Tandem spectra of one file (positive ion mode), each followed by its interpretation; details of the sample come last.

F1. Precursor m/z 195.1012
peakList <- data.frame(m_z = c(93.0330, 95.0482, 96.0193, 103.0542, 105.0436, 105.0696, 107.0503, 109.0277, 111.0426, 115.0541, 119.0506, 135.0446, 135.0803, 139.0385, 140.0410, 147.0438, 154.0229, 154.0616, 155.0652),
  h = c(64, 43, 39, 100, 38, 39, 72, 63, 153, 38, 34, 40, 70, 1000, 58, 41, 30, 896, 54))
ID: Composition C11H15O3+; not identified further. Confidence 1.00. Eluted at 5.1 min.
Peak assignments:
  m/z 93.0330 C6H5O+
  m/z 95.0482 C6H7O+
  m/z 103.0542 C8H7+
  m/z 109.0277 C6H5O2+
  m/z 135.0446 C8H7O2+
  m/z 135.0803 C9H11O+
  m/z 139.0385 C7H7O3+
  m/z 147.0438 C9H7O2+
  m/z 154.0616 C8H10O3+•

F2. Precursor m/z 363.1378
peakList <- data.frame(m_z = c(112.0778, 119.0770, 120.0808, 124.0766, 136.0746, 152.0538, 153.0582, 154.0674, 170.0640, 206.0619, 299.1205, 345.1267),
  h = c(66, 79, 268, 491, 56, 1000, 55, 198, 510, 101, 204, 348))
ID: Tentative composition C18H23N2O4S+. Eluted at 5.3 min.

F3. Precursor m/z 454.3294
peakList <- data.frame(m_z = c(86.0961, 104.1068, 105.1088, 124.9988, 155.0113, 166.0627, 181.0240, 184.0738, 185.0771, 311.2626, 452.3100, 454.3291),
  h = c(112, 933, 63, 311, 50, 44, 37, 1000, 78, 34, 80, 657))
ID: Likely the lipid LPC O-14:0 (C22H48NO6P, [M+H]+). Confidence 0.80. Eluted at 6.6 min.
Peak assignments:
  m/z 86.0961 C5H12N+
  m/z 104.1068 C5H14NO+
  m/z 124.9988 C2H6O4P+
  m/z 166.0627 C5H13NO3P+
  m/z 184.0738 C5H15NO4P+
  m/z 454.3291 precursor

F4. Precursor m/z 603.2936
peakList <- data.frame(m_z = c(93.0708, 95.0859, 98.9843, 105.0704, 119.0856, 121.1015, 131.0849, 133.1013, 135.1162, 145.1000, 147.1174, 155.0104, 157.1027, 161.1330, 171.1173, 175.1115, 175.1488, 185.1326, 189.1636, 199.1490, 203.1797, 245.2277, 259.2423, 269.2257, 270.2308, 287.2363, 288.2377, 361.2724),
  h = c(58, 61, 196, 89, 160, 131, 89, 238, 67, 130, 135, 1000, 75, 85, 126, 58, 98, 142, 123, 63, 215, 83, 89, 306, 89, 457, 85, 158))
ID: Tentative composition C29H48O11P+. Confidence 0.69. Eluted at 6.6 min.
Peak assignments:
  m/z 95.0859 C7H11+
  m/z 98.9843 H4O4P+
  m/z 105.0704 C8H9+
  m/z 119.0856 C9H11+
  m/z 121.1015 C9H13+
  m/z 131.0849 C10H11+
  m/z 133.1013 C10H13+
  m/z 135.1162 C10H15+
  m/z 147.1174 C11H15+
  m/z 155.0104 C3H8O5P+
  m/z 161.1330 C12H17+
  m/z 171.1173 C13H15+
  m/z 175.1115 C12H15O+
  m/z 175.1488 C13H19+
  m/z 185.1326 C14H17+
  m/z 189.1636 C14H21+
  m/z 203.1797 C15H23+
  m/z 259.2423 C19H31+
  m/z 269.2257 C20H29+
  m/z 287.2363 C20H31O+
  m/z 361.2724 C23H37O3+

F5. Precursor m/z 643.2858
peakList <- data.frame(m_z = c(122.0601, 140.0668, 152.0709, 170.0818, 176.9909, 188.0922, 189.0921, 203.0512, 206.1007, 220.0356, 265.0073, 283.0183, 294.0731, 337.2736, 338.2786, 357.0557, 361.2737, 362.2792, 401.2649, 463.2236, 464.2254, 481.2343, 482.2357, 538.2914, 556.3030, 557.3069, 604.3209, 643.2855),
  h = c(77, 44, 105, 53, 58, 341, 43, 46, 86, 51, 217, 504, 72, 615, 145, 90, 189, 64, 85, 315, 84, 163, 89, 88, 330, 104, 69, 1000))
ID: C29H49NaO12P+; most likely C29H49O12P as [M+Na]+. No structure assigned. Confidence 0.95. Eluted at 6.6 min.
Peak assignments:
  m/z 265.0073 C6H11NaO8P+
  m/z 283.0183 C6H13NaO9P+
  m/z 294.0731 C14H14O7+•
  m/z 337.2736 C21H37O3+
  m/z 357.0557 C9H19NaO11P+
  m/z 361.2737 C23H37O3+
  m/z 481.2343 C25H38O7P+
  m/z 643.2855 precursor

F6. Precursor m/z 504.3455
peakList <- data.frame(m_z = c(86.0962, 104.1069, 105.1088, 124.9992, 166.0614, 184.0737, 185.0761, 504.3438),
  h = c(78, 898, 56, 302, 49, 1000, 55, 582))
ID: A weak lead: LPC O-18:3, C26H50NO6P, [M+H]+. Confidence 0.54. Eluted at 6.6 min.
Peak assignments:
  m/z 86.0962 C5H12N+
  m/z 104.1069 C5H14NO+
  m/z 124.9992 C2H6O4P+
  m/z 184.0737 C5H15NO4P+
  m/z 504.3438 precursor

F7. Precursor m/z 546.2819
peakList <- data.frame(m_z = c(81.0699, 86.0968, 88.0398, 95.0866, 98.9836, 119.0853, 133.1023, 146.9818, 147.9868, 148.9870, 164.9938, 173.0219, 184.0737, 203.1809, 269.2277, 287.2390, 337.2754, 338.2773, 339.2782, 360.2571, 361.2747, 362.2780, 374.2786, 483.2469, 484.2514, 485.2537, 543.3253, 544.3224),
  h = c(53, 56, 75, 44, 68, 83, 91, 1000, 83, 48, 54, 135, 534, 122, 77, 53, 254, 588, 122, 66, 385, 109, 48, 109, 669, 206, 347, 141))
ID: Small ions: 119.0853 C9H11+, 88.0398 C3H6NO2+, 86.0968 C5H12N+, 81.0699 C6H9+. No formula scored well. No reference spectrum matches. Eluted at 6.7 min.

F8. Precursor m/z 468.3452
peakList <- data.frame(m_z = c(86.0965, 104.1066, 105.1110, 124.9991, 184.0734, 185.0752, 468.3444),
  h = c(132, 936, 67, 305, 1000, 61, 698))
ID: A weak lead: LPC O-15:0, C23H50NO6P, [M+H]+. Confidence 0.61. Eluted at 6.9 min.
Peak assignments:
  m/z 86.0965 C5H12N+
  m/z 104.1066 C5H14NO+
  m/z 124.9991 C2H6O4P+
  m/z 184.0734 C5H15NO4P+
  m/z 468.3444 precursor

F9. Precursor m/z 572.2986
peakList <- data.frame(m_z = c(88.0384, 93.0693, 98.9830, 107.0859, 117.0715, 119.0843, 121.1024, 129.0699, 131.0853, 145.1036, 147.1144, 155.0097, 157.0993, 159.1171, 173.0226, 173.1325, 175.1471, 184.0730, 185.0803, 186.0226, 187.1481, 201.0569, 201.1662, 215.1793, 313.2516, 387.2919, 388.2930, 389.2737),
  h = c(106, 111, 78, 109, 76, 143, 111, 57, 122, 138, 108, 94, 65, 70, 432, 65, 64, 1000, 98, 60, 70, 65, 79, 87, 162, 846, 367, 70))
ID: A weak lead: LPS 22:5, C28H46NO9P, [M+H]+. Confidence 0.52. Eluted at 6.9 min.
Peak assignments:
  m/z 88.0384 C3H6NO2+
  m/z 93.0693 C7H9+
  m/z 107.0859 C8H11+
  m/z 129.0699 C10H9+
  m/z 131.0853 C10H11+
  m/z 155.0097 C3H8O5P+
  m/z 159.1171 C12H15+
  m/z 173.1325 C13H17+
  m/z 175.1471 C13H19+
  m/z 184.0730 C5H15NO4P+
  m/z 185.0803 C9H13O4+
  m/z 187.1481 C14H19+
  m/z 215.1793 C16H23+
  m/z 313.2516 C22H33O+

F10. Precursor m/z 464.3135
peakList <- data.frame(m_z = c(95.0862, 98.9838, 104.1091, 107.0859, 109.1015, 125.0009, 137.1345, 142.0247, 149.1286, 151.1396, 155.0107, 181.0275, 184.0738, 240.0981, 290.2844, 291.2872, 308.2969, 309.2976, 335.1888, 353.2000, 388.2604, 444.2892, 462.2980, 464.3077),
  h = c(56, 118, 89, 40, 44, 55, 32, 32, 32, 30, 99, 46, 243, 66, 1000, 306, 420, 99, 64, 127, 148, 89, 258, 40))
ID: C23H47NO6P+; most likely C23H46NO6P as [M+H]+. No structure assigned. Class: Glycerophospholipids. Confidence 0.89. Eluted at 6.9 min.
Peak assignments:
  m/z 95.0862 C7H11+
  m/z 98.9838 H4O4P+
  m/z 107.0859 C8H11+
  m/z 109.1015 C8H13+
  m/z 155.0107 C3H8O5P+
  m/z 184.0738 C5H15NO4P+
  m/z 290.2844 C20H36N+
  m/z 388.2604 C20H39NO4P+
  m/z 464.3077 precursor

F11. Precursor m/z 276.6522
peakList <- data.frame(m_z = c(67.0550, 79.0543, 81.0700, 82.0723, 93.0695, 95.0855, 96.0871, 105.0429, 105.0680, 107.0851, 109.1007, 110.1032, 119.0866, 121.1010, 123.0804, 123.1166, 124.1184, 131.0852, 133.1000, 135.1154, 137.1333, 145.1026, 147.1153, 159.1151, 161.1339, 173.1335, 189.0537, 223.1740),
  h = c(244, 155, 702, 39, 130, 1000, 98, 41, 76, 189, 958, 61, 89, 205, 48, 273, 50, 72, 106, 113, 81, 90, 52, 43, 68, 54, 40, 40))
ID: No formula scored well. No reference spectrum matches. Eluted at 6.9 min.

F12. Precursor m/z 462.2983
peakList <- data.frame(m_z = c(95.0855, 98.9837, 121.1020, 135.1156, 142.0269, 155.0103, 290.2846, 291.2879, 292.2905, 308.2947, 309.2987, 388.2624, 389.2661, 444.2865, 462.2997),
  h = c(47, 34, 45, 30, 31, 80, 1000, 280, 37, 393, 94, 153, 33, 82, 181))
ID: Likely the lipid LPE O-18:3 (C23H44NO6P, [M+H]+). Confidence 0.86. Eluted at 6.9 min.
Peak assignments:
  m/z 95.0855 C7H11+
  m/z 121.1020 C9H13+
  m/z 155.0103 C3H8O5P+
  m/z 290.2846 C20H36N+
  m/z 308.2947 C20H38NO+
  m/z 388.2624 C20H39NO4P+
  m/z 444.2865 C23H43NO5P+
  m/z 462.2997 precursor

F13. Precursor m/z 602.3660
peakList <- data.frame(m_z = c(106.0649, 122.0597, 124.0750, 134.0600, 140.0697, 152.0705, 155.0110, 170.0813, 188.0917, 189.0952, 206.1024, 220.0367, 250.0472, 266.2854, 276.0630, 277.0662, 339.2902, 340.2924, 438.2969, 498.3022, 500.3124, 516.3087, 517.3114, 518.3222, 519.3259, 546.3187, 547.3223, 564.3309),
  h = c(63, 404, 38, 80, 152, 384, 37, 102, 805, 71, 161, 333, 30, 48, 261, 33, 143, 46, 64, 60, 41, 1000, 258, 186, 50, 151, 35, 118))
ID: Small ions: 170.0813 C8H12NO3+, 152.0705 C8H10NO2+, 122.0597 C7H8NO+, 106.0649 C7H8N+. Ranked ion formulas (unconfirmed): C27H57NO11P+, score 0.14; C32H53NNaO8+, score 0.13. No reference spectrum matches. Eluted at 7.0 min.

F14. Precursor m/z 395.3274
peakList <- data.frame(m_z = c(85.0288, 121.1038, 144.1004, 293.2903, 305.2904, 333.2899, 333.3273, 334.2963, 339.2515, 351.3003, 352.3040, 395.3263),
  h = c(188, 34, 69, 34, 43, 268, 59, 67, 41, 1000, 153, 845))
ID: Ranked ion formulas (unconfirmed): C23H43N2O3+, score 0.74. The first would be C23H42N2O3 as [M+H]+. Assuming C23H43N2O3+: fragment formulas: 351.3003 C21H39N2O2+, 333.3273 C22H41N2+, 333.2899 C21H37N2O+, 85.0288 C4H5O2+. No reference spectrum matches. Eluted at 7.0 min.

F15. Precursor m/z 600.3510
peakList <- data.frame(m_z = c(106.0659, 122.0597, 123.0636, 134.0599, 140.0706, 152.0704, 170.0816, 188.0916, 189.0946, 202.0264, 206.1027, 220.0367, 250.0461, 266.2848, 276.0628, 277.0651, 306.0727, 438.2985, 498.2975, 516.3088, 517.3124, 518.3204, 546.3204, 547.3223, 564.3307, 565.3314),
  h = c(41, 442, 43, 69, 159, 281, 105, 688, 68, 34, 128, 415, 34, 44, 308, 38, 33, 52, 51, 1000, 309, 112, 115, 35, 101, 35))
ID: Small ions: 170.0816 C8H12NO3+, 152.0704 C8H10NO2+, 140.0706 C7H10NO2+, 122.0597 C7H8NO+. No formula scored well. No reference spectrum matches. Eluted at 7.0 min.

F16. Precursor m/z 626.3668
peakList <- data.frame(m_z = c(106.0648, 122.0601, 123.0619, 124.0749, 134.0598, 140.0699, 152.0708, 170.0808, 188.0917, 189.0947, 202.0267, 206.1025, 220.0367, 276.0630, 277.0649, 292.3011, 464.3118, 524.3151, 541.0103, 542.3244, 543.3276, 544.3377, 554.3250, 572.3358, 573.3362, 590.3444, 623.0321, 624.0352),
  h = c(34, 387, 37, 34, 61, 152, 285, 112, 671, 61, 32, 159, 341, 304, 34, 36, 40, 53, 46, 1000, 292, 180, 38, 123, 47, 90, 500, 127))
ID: Precursor loses 3 H2O to 572.3358. Small ions: 170.0808 C8H12NO3+, 152.0708 C8H10NO2+, 122.0601 C7H8NO+. No formula scored well. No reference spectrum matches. Eluted at 7.1 min.

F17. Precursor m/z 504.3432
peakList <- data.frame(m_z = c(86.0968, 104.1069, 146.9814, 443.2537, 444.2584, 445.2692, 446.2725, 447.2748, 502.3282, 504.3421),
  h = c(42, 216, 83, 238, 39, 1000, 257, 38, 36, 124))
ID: A weak lead: LPC O-16:0, C24H52NO6P, [M+Na]+. Confidence 0.62. Eluted at 7.2 min.
Peak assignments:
  m/z 86.0968 C5H12N+
  m/z 104.1069 C5H14NO+
  m/z 146.9814 C2H5NaO4P+
  m/z 445.2692 C21H43NaO6P+
  m/z 504.3421 precursor

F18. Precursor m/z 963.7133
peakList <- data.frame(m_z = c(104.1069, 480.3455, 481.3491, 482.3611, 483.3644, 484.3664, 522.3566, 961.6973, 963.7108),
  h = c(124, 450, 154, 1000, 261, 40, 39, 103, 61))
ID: Tentative composition C48H105N2O12P2+. Confidence 0.85. Eluted at 7.2 min.
Peak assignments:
  m/z 104.1069 C5H14NO+
  m/z 963.7108 precursor

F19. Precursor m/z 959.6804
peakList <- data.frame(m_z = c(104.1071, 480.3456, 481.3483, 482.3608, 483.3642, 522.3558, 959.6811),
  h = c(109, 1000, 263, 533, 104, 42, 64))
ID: Tentative composition C48H101N2O12P2+. Confidence 0.63. Eluted at 7.2 min.
Peak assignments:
  m/z 104.1071 C5H14NO+
  m/z 959.6811 precursor

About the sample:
Source given for the study: food metagenome
MS platform: maXis
Preparation in this study: Standard ethanol extraction of food; C18 reversed-phase UHPLC, Bruker maXis Impact, positive polarity LC-MS/MS.
Sample: method: C18 RP-UHPLC, maXis Impact, positive LC-MS/MS; extract: ethanol; material: Pork_NS_as_to_cut_cooked_NS_as_to_fat_eaten
Data set: GFOP - Food - Plate13 complex
Repository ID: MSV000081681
